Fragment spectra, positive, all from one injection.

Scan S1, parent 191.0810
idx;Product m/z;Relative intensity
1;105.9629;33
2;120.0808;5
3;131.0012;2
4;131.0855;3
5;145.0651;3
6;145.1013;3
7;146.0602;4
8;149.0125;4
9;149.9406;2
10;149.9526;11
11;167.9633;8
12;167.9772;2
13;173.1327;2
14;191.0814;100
Ion formula C10H11N2O2+; adduct and structure open. A better scan would help confirm this. Eluted at 2.9 min.

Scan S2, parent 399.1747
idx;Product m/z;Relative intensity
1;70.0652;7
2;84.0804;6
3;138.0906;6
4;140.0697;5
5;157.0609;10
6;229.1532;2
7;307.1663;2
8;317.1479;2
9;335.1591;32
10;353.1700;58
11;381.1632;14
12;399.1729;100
Neutral losses: CH2O2 to 353.1700, CH2O2 + H2O to 335.1591. Small ions: 157.0609 C6H9N2O3+, 84.0804 C5H10N+, 70.0652 C4H8N+. Eluted at 3.1 min.

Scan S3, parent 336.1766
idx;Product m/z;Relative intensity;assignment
1;136.0617;28;
2;138.0526;2;C5H9NNaO2+ loss of C11H18O3
3;150.0525;11;C6H9NNaO2+ loss of C10H18O3
4;221.1147;8;C11H18NaO3+ loss of C5H9NO2
5;274.1775;7;C15H25NNaO2+ loss of CH2O3
6;287.1028;2;
7;290.1725;10;C15H25NNaO3+ loss of CH2O2
8;292.1874;2;C15H27NNaO3+ loss of CO2
9;317.1113;2;
10;318.1636;6;
11;336.1767;100;precursor
Ion formula C16H27NNaO5+; adduct and structure open. Another ion of the same compound would help confirm this. Eluted at 3.3 min.

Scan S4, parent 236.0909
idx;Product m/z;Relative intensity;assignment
1;86.0964;5;
2;112.9910;24;
3;131.0015;49;
4;149.0121;30;
5;154.0177;6;
6;167.0224;4;
7;172.0280;3;
8;175.9966;3;
9;190.0866;4;
10;192.0655;13;C10H10NO3+ loss of C2H4O
11;192.1016;3;
12;218.0809;100;C12H12NO3+ loss of H2O
13;236.0914;91;precursor
Best ion formula, uncertain: C12H14NO4+. Eluted at 3.3 min.

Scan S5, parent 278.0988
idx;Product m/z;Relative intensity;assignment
1;161.0595;5;C10H9O2+ loss of C2H8NNaO3
2;186.0072;3;
3;189.0544;7;C11H9O3+ loss of CH8NNaO2
4;203.1064;7;
5;204.0180;20;
6;216.0986;6;C11H15NNaO2+ loss of CH2O3
7;222.0286;15;
8;232.0942;100;C11H15NNaO3+ loss of CH2O2
9;235.1692;5;
10;278.0996;88;precursor
Ion C12H17NNaO5+, likely [M+Na]+ of C12H17NO5; structure open. Eluted at 3.4 min.

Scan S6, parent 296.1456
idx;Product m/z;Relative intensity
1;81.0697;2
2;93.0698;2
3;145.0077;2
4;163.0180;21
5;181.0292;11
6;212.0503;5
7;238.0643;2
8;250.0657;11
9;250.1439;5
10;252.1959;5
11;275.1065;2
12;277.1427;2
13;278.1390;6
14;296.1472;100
Ion formula C13H23NNaO5+; adduct and structure open. Another ion of the same compound would help confirm this. Eluted at 3.6 min.

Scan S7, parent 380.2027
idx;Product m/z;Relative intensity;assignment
1;107.0489;3;
2;137.0571;6;C6H10NaO2+
3;138.0889;6;C6H13NNaO+
4;148.1117;3;
5;152.0563;4;
6;167.1045;10;C8H16NaO2+
7;181.0836;6;C8H14NaO3+ loss of C10H17NO3
8;248.1253;5;C12H19NNaO3+ loss of C6H12O3
9;252.1567;100;C12H23NNaO3+ loss of C6H8O3
10;266.1359;35;C12H21NNaO4+ loss of C6H10O2
11;295.1500;4;
12;362.1953;4;
13;380.2032;41;precursor
Ion C18H31NNaO6+, likely [M+Na]+ of C18H31NO6; structure open. Eluted at 3.6 min.

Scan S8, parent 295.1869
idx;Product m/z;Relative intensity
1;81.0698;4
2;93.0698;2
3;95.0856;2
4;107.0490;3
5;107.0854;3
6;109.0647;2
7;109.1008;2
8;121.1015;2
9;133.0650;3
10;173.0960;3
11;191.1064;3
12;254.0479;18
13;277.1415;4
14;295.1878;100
Small ions: 109.1008 C8H13+, 95.0856 C7H11+, 93.0698 C7H9+, 81.0698 C6H9+. Eluted at 3.6 min.

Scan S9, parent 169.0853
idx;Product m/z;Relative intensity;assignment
1;67.0544;16;C5H7+ loss of C4H6O3
2;79.0540;10;C6H7+ loss of C3H6O3
3;81.0698;97;C6H9+ loss of C3H4O3
4;85.0647;11;C5H9O+ loss of C4H4O2
5;95.0854;42;C7H11+ loss of C2H2O3
6;105.0697;9;C8H9+ loss of CH2O2 + H2O
7;109.0649;7;C7H9O+ loss of C2H4O2
8;109.1011;16;
9;123.0804;48;C8H11O+ loss of CH2O2
10;123.1167;100;
11;128.9508;11;
12;141.0907;14;C8H13O2+ loss of CO
13;151.1116;16;
14;169.0876;9;precursor
Ion C9H13O3+, likely [M+H]+ of C9H12O3; structure open. Eluted at 3.8 min.

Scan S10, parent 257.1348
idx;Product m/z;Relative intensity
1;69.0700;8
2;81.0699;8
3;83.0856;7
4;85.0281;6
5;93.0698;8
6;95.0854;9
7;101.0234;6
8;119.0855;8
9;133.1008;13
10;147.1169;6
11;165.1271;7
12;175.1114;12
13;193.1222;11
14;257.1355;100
Small ions: 147.1169 C11H15+, 133.1008 C10H13+, 119.0855 C9H11+, 95.0854 C7H11+, 93.0698 C7H9+, 83.0856 C6H11+, 81.0699 C6H9+, 69.0700 C5H9+. Eluted at 3.8 min.

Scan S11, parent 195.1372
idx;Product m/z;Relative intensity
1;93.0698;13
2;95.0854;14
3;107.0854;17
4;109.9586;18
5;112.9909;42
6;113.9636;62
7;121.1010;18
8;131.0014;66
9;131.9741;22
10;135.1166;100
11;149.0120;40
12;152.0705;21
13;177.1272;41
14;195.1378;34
Ion C12H19O2+, likely [M+H]+ of C12H18O2; structure open. Eluted at 3.8 min.

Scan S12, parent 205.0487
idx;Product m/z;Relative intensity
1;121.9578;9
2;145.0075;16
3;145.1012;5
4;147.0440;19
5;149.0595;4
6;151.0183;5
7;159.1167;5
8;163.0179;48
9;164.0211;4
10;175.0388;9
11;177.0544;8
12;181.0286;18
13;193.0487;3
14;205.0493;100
Best ion formula, uncertain: C11H9O4+. Eluted at 3.9 min.

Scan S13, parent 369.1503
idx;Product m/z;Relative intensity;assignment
1;95.0853;3;
2;100.1119;19;
3;181.0099;4;C6H6NaO5+ loss of C10H20O3
4;193.1197;100;C10H18NaO2+ loss of C6H8O6
5;199.0208;18;C6H8NaO6+ loss of C10H18O2
6;217.0318;7;C6H10NaO7+ loss of C10H16O
7;327.0783;12;
8;350.1273;3;
9;351.2123;6;
10;369.1513;47;precursor
Ion C16H26NaO8+, likely [M+Na]+ of C16H26O8; structure open. Eluted at 3.9 min.

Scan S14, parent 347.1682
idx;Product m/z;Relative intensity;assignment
1;107.0852;21;C8H11+
2;123.0439;57;C7H7O2+
3;135.0440;60;C8H7O2+
4;135.1167;38;C10H15+
5;147.0439;32;C9H7O2+
6;148.0518;98;C9H8O2+•
7;149.0597;43;C9H9O2+ loss of C7H18O6
8;153.1271;22;C10H17O+ loss of C6H10O7
9;193.0494;58;
10;239.0697;30;
11;257.0804;81;
12;269.0802;51;
13;299.0911;100;
14;311.0909;19;
Ion C16H27O8+, likely [M+H]+ of C16H26O8; structure open. Another ion of the same compound would help confirm this. Eluted at 3.9 min.

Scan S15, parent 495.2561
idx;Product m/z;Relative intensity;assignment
1;133.1011;15;C10H13+
2;191.1069;13;C12H15O2+
3;209.0592;29;C14H9O2+
4;311.2001;14;C21H27O2+ loss of C5H12O7
5;321.1866;17;
6;335.2001;19;C23H27O2+ loss of C3H12O7
7;353.2115;22;C23H29O3+ loss of C3H10O6
8;363.1931;25;
9;371.2217;16;C23H31O4+ loss of C3H8O5
10;381.2053;27;C24H29O4+ loss of C2H10O5
11;399.2165;100;C24H31O5+ loss of C2H8O4
12;423.2183;13;
13;441.2244;14;
14;476.3650;20;
Best ion formula, uncertain: C26H39O9+. Eluted at 4.0 min.

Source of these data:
Source: Gorilla gorilla
Mass spectrometer: Q Exactive
Preparation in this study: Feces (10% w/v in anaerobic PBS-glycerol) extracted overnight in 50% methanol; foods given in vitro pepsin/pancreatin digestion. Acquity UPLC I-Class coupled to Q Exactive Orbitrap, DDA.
Material: feces
Extract: 50% methanol
Method: LC-MS/MS, Q Exactive, DDA
Title: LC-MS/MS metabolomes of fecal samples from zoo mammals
Tags: Feces
Repository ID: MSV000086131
